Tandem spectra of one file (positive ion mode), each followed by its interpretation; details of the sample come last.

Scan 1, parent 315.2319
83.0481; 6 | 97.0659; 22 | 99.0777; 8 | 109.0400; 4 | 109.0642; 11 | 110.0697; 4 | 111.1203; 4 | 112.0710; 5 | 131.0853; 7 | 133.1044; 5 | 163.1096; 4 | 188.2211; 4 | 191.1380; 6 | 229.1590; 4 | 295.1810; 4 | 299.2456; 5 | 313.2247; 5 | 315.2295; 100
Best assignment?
Ion formula C21H31O2+; adduct and structure open. Retention 5.6 min.

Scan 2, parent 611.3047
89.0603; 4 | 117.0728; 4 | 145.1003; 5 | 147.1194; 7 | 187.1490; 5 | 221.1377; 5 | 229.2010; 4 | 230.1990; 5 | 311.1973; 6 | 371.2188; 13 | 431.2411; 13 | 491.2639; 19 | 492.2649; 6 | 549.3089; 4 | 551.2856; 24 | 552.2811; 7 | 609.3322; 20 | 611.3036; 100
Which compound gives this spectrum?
Best ion formula, uncertain: C29H48NaO12+. A better scan would help confirm this. Retention 6.0 min.
Peak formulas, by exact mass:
611.3036 C29H48NaO12+ (precursor)
551.2856 C29H43O10+ (H5NaO2 lost)
491.2639 C27H39O8+ (C2H9NaO4 lost)
431.2411 C23H36NaO6+ (C6H12O6 lost)
371.2188 C21H32NaO4+
311.1973 C19H28NaO2+
221.1377 C10H21O5+
145.1003 C11H13+
89.0603 C4H9O2+

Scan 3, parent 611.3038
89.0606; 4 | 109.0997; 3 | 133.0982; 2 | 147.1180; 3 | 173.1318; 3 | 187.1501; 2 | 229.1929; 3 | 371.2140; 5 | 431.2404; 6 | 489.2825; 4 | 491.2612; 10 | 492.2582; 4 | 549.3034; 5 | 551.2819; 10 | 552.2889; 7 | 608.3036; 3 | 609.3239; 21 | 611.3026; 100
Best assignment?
Best ion formula, uncertain: C29H48NaO12+. A better scan would help confirm this. Retention 6.0 min.
Peak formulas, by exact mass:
611.3026 C29H48NaO12+ (precursor)
551.2819 C27H44NaO10+ (C2H4O2 lost)
549.3034 C28H46NaO9+ (CH2O3 lost)
492.2582 C23H40O11+•
431.2404 C23H36NaO6+ (C6H12O6 lost)
173.1318 C13H17+

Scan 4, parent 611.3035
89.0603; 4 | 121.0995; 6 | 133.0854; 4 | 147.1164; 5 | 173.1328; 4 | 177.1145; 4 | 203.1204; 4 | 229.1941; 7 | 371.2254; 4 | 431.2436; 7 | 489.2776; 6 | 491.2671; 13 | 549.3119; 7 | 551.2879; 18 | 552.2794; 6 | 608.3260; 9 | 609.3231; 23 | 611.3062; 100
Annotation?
Best ion formula, uncertain: C29H48NaO12+. A better scan would help confirm this. Retention 6.0 min.

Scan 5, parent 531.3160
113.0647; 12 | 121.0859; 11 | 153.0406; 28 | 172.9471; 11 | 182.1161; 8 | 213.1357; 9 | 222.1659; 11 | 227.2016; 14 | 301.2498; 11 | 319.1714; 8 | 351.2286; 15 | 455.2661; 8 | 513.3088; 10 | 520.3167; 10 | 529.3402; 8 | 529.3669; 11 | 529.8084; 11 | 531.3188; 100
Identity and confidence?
Small ions: 121.0859 C5H13O3+. Retention 5.6 min.

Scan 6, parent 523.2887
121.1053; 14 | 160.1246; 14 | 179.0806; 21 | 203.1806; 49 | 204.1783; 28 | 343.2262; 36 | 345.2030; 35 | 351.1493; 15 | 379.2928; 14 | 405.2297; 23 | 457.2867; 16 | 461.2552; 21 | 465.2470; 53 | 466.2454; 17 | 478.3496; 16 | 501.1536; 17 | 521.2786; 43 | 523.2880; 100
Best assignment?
Best ion formula, uncertain: C26H44NaO9+. A better scan would help confirm this. Some main peaks are unassigned, so the spectrum may be mixed. Retention 5.9 min.

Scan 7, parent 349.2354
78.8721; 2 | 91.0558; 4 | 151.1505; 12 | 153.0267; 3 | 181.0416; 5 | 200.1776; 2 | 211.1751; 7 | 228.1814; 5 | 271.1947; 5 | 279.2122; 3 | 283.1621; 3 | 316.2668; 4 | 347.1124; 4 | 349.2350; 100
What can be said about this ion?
Best ion formula, uncertain: C21H33O4+. A better scan would help confirm this. Retention 5.9 min.

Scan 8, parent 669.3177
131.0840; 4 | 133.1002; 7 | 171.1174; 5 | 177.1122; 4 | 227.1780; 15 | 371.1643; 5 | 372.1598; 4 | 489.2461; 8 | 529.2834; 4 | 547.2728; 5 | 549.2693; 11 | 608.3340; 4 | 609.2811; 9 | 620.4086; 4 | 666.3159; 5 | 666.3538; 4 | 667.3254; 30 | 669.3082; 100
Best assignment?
Small ions: 171.1174 C13H15+, 133.1002 C10H13+. Retention 5.8 min.

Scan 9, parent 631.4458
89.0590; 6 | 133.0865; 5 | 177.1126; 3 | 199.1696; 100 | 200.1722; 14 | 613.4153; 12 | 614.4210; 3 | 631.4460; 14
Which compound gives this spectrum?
Small ions: 133.0865 C6H13O3+, 89.0590 C4H9O2+. Formula candidates: C40H59N2O4+ 0.15. Retention 5.7 min.

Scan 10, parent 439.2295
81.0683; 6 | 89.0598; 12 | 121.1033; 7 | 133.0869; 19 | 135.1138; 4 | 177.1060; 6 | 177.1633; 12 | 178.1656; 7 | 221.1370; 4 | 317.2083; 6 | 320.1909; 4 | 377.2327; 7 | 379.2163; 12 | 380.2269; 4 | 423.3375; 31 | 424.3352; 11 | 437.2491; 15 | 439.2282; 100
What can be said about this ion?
Best ion formula, uncertain: C21H36NaO8+. A better scan would help confirm this. Retention 6.0 min.

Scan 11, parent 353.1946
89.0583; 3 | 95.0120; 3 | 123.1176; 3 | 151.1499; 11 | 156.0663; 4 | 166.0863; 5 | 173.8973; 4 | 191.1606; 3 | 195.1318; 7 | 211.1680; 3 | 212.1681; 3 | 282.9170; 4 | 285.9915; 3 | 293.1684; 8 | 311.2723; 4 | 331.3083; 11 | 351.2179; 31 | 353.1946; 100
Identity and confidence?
Best ion formula, uncertain: C17H30NaO6+. A better scan would help confirm this. Retention 5.8 min.

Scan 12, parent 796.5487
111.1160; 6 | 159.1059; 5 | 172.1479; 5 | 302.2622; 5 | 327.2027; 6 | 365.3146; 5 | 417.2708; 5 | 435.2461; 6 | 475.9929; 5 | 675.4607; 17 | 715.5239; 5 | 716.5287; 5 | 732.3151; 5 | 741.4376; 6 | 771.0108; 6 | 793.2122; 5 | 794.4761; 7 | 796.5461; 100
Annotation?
Best ion formula, uncertain: C42H80NNaO9P+. Another ion of the same compound would help confirm this. Retention 5.9 min.

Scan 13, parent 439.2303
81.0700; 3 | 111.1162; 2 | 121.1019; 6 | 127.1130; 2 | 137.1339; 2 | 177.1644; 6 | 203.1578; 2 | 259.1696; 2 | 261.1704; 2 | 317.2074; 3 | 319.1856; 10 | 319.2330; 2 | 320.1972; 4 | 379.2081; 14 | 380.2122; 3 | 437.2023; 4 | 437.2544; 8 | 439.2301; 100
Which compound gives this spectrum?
Best ion formula, uncertain: C21H36NaO8+. Retention 5.8 min.
Peak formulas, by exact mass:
439.2301 C21H36NaO8+ (precursor)
379.2081 C19H32NaO6+ (C2H4O2 lost)
319.1856 C17H28NaO4+ (C4H8O4 lost)
317.2074 C18H30NaO3+ (C3H6O5 lost)
261.1704 C13H25O5+ (C8H11NaO3 lost)
177.1644 C13H21+
121.1019 C9H13+
111.1162 C8H15+
81.0700 C6H9+

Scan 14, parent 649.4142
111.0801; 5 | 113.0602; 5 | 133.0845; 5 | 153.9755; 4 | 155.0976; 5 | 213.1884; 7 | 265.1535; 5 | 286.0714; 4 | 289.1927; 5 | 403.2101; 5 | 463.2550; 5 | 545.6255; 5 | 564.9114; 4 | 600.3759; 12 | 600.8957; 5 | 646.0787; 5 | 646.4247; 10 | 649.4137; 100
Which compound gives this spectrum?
Best ion formula, uncertain: C31H62NaO12+. Another ion of the same compound would help confirm this. Retention 6.0 min.

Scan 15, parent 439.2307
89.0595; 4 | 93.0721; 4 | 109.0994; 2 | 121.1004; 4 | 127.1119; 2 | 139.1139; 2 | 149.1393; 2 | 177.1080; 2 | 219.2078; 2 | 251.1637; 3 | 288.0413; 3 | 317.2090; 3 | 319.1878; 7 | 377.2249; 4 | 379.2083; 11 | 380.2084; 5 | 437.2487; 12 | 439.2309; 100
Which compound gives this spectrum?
Best ion formula, uncertain: C21H36NaO8+. Retention 5.8 min.

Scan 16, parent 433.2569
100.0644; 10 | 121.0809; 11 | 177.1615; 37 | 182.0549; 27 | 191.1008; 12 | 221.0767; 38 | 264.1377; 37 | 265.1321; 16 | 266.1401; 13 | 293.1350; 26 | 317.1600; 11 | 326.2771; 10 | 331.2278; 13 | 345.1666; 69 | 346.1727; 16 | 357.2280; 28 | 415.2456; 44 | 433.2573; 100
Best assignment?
Neutral losses: H2O to 415.2456. Retention 6.0 min.

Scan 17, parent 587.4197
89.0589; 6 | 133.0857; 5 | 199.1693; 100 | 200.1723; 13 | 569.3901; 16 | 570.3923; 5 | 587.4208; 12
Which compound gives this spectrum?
Small ions: 89.0589 C4H9O2+. Formula candidates: C33H55N4O5+ 0.14. Retention 5.7 min.

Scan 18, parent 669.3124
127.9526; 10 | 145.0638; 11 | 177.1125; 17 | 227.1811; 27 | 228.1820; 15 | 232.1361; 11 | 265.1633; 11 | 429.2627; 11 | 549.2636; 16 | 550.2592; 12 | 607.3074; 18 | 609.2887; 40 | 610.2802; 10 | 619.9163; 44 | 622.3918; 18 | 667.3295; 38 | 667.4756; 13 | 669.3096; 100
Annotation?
Best ion formula, uncertain: C31H50NaO14+. A better scan would help confirm this. Retention 5.8 min.

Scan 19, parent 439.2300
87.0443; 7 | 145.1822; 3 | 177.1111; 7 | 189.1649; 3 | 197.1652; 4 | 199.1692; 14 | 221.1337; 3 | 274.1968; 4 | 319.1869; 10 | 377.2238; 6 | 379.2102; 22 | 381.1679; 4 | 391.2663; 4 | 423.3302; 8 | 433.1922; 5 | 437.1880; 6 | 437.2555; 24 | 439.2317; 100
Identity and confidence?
Best ion formula, uncertain: C21H36NaO8+. Retention 5.8 min.

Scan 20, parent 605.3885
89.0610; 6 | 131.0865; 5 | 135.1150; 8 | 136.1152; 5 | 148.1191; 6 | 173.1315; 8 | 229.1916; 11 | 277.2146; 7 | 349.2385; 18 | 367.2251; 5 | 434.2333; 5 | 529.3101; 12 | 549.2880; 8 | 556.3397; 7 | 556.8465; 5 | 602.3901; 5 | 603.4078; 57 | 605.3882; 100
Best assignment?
Best ion formula, uncertain: C29H58NaO11+. Another ion of the same compound would help confirm this. Retention 6.0 min.

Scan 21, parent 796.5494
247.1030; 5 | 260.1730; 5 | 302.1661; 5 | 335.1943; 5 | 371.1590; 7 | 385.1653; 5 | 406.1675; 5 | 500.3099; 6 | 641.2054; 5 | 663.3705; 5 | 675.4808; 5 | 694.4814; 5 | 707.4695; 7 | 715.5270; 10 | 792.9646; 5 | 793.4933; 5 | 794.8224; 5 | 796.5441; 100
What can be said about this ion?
Best ion formula, uncertain: C42H80NNaO9P+. Another ion of the same compound would help confirm this. Retention 5.9 min.

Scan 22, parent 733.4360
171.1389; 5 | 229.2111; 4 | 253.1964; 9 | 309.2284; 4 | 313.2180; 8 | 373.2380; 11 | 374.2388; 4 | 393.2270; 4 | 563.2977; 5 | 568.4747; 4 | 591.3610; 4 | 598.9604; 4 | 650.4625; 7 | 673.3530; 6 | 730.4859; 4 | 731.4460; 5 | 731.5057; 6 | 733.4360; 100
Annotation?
Unassigned. Retention 5.9 min.

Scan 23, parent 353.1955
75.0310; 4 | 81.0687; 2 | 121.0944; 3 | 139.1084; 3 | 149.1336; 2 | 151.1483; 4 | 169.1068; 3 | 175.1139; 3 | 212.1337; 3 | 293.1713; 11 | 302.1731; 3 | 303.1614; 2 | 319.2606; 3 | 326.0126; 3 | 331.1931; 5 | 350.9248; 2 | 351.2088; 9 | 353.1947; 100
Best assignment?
Ion formula C17H30NaO6+; adduct and structure open. A better scan would help confirm this. Retention 5.6 min.

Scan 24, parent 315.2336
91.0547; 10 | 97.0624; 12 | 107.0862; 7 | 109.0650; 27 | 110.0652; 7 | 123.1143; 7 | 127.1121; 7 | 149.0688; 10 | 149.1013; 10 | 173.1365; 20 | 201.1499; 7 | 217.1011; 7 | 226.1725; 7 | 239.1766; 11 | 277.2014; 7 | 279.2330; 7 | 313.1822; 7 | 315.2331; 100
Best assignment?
Ion formula C21H31O2+; adduct and structure open. A better scan would help confirm this. Retention 5.6 min.

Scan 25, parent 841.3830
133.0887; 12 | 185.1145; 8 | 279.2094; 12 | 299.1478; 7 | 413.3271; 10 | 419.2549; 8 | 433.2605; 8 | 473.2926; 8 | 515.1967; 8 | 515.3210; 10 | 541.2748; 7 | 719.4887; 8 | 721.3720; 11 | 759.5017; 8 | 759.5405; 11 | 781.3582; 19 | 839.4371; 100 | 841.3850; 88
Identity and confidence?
Best ion formula, uncertain: C41H54N8NaO10+. A better scan would help confirm this. Retention 6.1 min.

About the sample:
Species: Homo sapiens
Mass spectrometer: maXis
Preparation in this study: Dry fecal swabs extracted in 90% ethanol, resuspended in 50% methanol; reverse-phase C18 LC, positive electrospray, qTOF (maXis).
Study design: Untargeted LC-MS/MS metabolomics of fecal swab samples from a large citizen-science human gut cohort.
Sample metadata: material: feces; clinical group: unhealthy (not otherwise specified); extract: 90% ethanol, resuspended in 50% methanol
Study: AmericanGut3K dataset
